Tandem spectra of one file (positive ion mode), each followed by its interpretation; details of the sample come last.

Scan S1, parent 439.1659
112.1106 70
124.1118 54 C8H14N+
126.0908 51 C7H12NO+
126.1267 226 C8H16N+
140.1066 338 C8H14NO+
141.1094 38
377.1463 118 C16H26ClN2O6+ (loss of C2H6S)
377.1824 192 C17H30ClN2O5+ (loss of CH2OS)
403.1908 84 C18H31N2O6S+ (loss of HCl)
439.1656 999 precursor
ID: Best ion formula, uncertain: C18H32ClN2O6S+. Retention 191 s.

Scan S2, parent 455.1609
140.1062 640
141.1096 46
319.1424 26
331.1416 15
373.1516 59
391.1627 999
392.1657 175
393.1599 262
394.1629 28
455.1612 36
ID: Tentative formulas, best first: C17H32N2O8PS+ 0.13; C27H23N2O5+ 0.12. Retention 196 s.

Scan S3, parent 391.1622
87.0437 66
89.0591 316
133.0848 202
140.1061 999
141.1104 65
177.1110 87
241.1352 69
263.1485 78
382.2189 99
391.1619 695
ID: Low-mass fragments fit 89.0591 C4H9O2+, 87.0437 C4H7O2+. Possible markers: 89.0591 (polyethylene glycol unit). Retention 196 s.

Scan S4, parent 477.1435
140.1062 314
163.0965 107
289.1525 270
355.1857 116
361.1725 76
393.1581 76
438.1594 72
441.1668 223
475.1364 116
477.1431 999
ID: Losses from the precursor: HCl to 441.1668. Retention 199 s.

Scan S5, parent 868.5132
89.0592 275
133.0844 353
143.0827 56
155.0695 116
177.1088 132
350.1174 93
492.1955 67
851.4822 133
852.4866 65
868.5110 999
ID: Losses from the precursor: NH3 to 851.4822. Low-mass fragments fit 89.0592 C4H9O2+. Possible markers: 89.0592 (polyethylene glycol unit). Retention 203 s.

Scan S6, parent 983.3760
143.0809 275 C6H11N2O2+
174.0578 160 C7H12NO2S+
304.1102 74
350.1166 999
351.1191 194
352.1158 72
492.1909 787
493.1923 210
494.1929 56
983.3729 75 precursor
ID: Best ion formula, uncertain: C44H59N10O12S2+. Likely class: Carboxylic acids and derivatives. Retention 204 s.

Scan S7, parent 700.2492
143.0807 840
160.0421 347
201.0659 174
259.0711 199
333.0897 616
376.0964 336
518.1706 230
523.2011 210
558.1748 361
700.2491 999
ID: Low-mass fragments fit 143.0807 C6H11N2O2+. Tentative formulas, best first: C35H40F2N3O8S+ 0.83; C29H42N5O13S+ 0.11. If right, neutral C35H39F2N3O8S, [M+H]+. Retention 206 s.

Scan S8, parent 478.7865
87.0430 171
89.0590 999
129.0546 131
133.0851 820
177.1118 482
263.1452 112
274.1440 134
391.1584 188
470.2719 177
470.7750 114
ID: Low-mass fragments fit 89.0590 C4H9O2+, 87.0430 C4H7O2+. Possible markers: 89.0590 (polyethylene glycol unit). Retention 209 s.

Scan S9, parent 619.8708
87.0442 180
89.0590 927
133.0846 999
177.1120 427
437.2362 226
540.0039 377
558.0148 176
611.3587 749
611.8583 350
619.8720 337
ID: Low-mass fragments fit 89.0590 C4H9O2+, 87.0442 C4H7O2+. Possible markers: 89.0590 (polyethylene glycol unit). Retention 211 s.

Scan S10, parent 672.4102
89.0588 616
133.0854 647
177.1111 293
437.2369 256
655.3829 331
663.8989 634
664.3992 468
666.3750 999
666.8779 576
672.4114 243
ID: Losses from the precursor: NH3 to 655.3829. Low-mass fragments fit 89.0588 C4H9O2+. Possible markers: 89.0588 (polyethylene glycol unit). Retention 215 s.

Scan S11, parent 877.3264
140.1064 566 C8H14NO+
141.1092 56
373.1528 91
391.1628 999
392.1661 191
393.1603 292
421.1554 62
439.1662 772
440.1691 152
441.1639 242
ID: Best ion formula, uncertain: C36H63Cl2N4O12S2+. Retention 222 s.

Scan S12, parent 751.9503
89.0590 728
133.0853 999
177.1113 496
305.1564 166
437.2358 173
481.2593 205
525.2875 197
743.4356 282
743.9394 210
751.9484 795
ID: Low-mass fragments fit 89.0590 C4H9O2+. Possible markers: 89.0590 (polyethylene glycol unit). Retention 222 s.

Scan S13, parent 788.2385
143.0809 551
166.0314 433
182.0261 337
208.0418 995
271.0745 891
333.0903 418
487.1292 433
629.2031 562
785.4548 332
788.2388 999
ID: Low-mass fragments fit 143.0809 C6H11N2O2+. Retention 223 s.

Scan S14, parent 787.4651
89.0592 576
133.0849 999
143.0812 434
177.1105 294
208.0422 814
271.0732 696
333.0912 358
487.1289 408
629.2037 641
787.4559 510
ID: Low-mass fragments fit 143.0812 C6H11N2O2+, 89.0592 C4H9O2+. Possible markers: 89.0592 (polyethylene glycol unit). Retention 225 s.

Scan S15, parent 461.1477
140.1066 442 C8H14NO+
309.1112 59
327.1236 65
355.1851 59
393.1598 57
425.1713 804 C18H30N2NaO6S+ (loss of HCl)
426.1766 148
458.3222 56
459.1415 57
461.1484 999 precursor
ID: Likely formula C18H31ClN2O6S ([M+Na]+, ion C18H31ClN2NaO6S+). Likely class: Carboxylic acids and derivatives. Retention 226 s.
Chance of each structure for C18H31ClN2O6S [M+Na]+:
  CSC1OC(C(NC(=O)C2CC(CC(C)=O)CN2C)C(C)Cl)C(O)C(O)C1O (in silico) 5%
  CSC1OC(C(NC(=O)C2CC(=CCCO)CN2C)C(C)Cl)C(O)C(O)C1O (in silico) 5%
  CSC1OC(C(NC(=O)C2NCC3CCCCOC32)C(C)Cl)C(O)C(O)C1O 3%
  other 87%

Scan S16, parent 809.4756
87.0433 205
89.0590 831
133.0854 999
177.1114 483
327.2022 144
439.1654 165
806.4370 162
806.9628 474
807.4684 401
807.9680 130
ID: Low-mass fragments fit 89.0590 C4H9O2+, 87.0433 C4H7O2+. Possible markers: 89.0590 (polyethylene glycol unit). Retention 226 s.

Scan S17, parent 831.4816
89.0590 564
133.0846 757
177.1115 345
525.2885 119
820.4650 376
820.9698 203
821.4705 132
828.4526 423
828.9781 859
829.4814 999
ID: Low-mass fragments fit 89.0590 C4H9O2+. Possible markers: 89.0590 (polyethylene glycol unit). Retention 227 s.

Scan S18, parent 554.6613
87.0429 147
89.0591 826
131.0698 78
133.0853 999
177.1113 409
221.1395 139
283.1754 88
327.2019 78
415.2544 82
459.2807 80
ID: Low-mass fragments fit 89.0591 C4H9O2+, 87.0429 C4H7O2+. Possible markers: 89.0591 (polyethylene glycol unit). Retention 227 s.

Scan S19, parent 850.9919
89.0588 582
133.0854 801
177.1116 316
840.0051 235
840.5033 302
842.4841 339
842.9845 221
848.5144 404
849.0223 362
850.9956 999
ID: Low-mass fragments fit 89.0588 C4H9O2+. Possible markers: 89.0588 (polyethylene glycol unit). Retention 228 s.

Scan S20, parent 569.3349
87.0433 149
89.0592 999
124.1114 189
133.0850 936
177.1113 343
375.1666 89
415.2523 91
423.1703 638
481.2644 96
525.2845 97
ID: Low-mass fragments fit 124.1114 C8H14N+, 89.0592 C4H9O2+, 87.0433 C4H7O2+. Possible markers: 89.0592 (polyethylene glycol unit). Retention 228 s.

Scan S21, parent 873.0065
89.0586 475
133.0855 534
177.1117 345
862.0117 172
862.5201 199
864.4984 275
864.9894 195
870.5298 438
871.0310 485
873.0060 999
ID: Low-mass fragments fit 89.0586 C4H9O2+. Possible markers: 89.0586 (polyethylene glycol unit). Retention 229 s.

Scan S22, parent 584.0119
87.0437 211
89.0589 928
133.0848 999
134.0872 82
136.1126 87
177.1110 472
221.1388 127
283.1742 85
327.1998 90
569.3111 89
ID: Low-mass fragments fit 136.1126 C9H14N+, 89.0589 C4H9O2+, 87.0437 C4H7O2+. Possible markers: 89.0589 (polyethylene glycol unit). Retention 230 s.

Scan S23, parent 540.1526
89.0593 261 C4H9O2+
133.0850 208 C6H13O3+
143.0795 140 C4H12N2NaO2+
165.0623 416
177.1109 94
182.0230 250
239.0421 102
398.0782 999
399.0836 135
540.1530 164 precursor
ID: Likely piperacillin, CCN1CCN(C(=O)NC(C(=O)NC2C(=O)N3C2SC(C)(C)C3C(=O)O)c2ccccc2)C(=O)C1=O or a close isomer (C23H27N5O7S, [M+Na]+). Likely class: Carboxylic acids and derivatives. Retention 230 s.
Chance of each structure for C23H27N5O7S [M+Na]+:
  piperacillin, CCN1CCN(C(=O)NC(C(=O)NC2C(=O)N3C2SC(C)(C)C3C(=O)O)c2ccccc2)C(=O)C1=O 82%
  other 18%

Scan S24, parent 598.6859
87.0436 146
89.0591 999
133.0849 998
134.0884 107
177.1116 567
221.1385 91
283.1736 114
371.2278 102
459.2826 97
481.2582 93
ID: Low-mass fragments fit 89.0591 C4H9O2+, 87.0436 C4H7O2+. Possible markers: 89.0591 (polyethylene glycol unit). Retention 231 s.

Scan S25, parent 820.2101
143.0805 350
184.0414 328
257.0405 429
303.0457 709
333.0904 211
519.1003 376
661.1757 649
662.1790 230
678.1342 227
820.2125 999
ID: Low-mass fragments fit 143.0805 C6H11N2O2+. Retention 231 s.

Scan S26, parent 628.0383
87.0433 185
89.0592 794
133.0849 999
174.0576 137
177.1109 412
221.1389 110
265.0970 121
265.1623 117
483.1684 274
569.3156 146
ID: Low-mass fragments fit 89.0592 C4H9O2+, 87.0433 C4H7O2+. Possible markers: 89.0592 (polyethylene glycol unit). Retention 232 s.

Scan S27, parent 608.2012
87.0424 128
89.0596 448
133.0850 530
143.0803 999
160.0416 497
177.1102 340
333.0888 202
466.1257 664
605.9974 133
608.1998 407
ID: Low-mass fragments fit 89.0596 C4H9O2+. Possible markers: 89.0596 (polyethylene glycol unit). Retention 233 s.

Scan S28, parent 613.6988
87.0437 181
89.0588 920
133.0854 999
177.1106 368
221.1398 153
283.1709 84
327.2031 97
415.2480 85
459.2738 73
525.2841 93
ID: Low-mass fragments fit 89.0588 C4H9O2+, 87.0437 C4H7O2+. Possible markers: 89.0588 (polyethylene glycol unit). Retention 233 s.

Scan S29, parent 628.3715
87.0430 246 C4H7O2+
89.0592 937 C4H9O2+
133.0855 999 C6H13O3+
177.1109 509 C8H17O4+
221.1351 147
265.1628 100 C12H25O6+
483.1688 206
525.2842 128 C31H41O7+
569.3103 118
625.2456 155
ID: Best ion formula, uncertain: C32H54NO11+. A better scan would help confirm this. Retention 234 s.

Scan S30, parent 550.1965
132.0429 104 C6H4N4+•
143.0806 908 C6H11N2O2+
144.0842 86
160.0420 558 C6H10NO2S+
173.0694 84
333.0905 251 C16H17N2O4S+
376.0963 120 C17H18N3O5S+
408.1228 999 C18H22N3O6S+
409.1247 217
550.1963 348 precursor
ID: [M+H]+ of C24H31N5O8S; a weak lead is CCN1CCN(C(=O)NC(C(=O)NC(C(=O)OC)C2NC(C(=O)O)C(C)(C)S2)c2ccccc2)C(=O)C1=O or something close to it. Likely class: Carboxylic acids and derivatives. Retention 234 s.
Chance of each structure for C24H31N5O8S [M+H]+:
  CCN1CCN(C(=O)NC(C(=O)NC(C(=O)OC)C2NC(C(=O)O)C(C)(C)S2)c2ccccc2)C(=O)C1=O 61%
  other 39%

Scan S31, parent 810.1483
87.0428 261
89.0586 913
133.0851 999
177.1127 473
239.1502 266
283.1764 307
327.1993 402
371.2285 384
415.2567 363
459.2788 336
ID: Low-mass fragments fit 89.0586 C4H9O2+. Possible markers: 89.0586 (polyethylene glycol unit). Retention 234 s.

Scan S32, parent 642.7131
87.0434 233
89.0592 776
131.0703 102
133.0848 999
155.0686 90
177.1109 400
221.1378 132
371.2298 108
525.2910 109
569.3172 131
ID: Low-mass fragments fit 131.0703 C6H11O3+, 89.0592 C4H9O2+, 87.0434 C4H7O2+. Possible markers: 89.0592 (polyethylene glycol unit). Retention 234 s.

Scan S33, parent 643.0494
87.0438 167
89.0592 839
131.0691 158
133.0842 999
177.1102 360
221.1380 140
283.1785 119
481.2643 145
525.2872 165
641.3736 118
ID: Low-mass fragments fit 89.0592 C4H9O2+, 87.0438 C4H7O2+. Possible markers: 89.0592 (polyethylene glycol unit). Retention 235 s.

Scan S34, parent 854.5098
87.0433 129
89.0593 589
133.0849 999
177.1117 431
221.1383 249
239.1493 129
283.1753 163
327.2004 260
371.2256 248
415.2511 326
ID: Low-mass fragments fit 89.0593 C4H9O2+, 87.0433 C4H7O2+. Possible markers: 89.0593 (polyethylene glycol unit). Retention 237 s.

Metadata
Sample origin: Homo sapiens
Instrument: maXis
Study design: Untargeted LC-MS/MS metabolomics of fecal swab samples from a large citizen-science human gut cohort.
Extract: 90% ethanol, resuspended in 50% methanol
Material: feces
Clinical group: unhealthy (not otherwise specified)
Study: AmericanGut3K dataset
Repository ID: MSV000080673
